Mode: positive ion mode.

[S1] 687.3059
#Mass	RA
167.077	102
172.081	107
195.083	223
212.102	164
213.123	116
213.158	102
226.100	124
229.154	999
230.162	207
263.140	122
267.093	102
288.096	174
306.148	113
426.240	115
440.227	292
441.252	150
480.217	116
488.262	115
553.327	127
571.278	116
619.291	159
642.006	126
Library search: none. No formula scored well. RT 3.4 min.

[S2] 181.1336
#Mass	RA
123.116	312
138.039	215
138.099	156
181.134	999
Ion formula probably C10H17N2O+. RT 4.2 min.

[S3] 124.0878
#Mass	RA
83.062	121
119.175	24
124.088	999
Ion formula probably C6H10N3+. May be an in-source fragment. RT 8.9 min.

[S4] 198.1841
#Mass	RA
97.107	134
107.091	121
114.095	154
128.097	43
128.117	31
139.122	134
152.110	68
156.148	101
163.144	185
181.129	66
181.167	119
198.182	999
Composition C12H24NO+; not identified further. A better scan would help confirm this. RT 7.7 min.

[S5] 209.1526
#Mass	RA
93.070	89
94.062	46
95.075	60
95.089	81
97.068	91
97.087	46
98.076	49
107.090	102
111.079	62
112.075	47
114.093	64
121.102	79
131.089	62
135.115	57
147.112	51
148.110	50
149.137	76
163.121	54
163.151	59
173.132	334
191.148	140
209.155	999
Composition C13H21O2+; not identified further. RT 7.7 min.

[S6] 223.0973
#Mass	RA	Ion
134.929	103
144.921	90
149.024	999	C8H5O3+
167.029	43
168.038	107
201.130	99
205.088	126	C12H13O3+
223.100	105
Ion C12H15O4+, likely [M+H]+ of C12H14O4; structure open. RT 4.3 min.
Possible structures for C12H14O4 [M+H]+ (probability): Diethyl phthalate, CCOC(=O)c1ccccc1C(=O)OCC 0.21; none of these 0.79

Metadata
Mass spectrometer: maXis
Run details: run type: blank
Title: Staphylococcus healthy skin isolates
Accession: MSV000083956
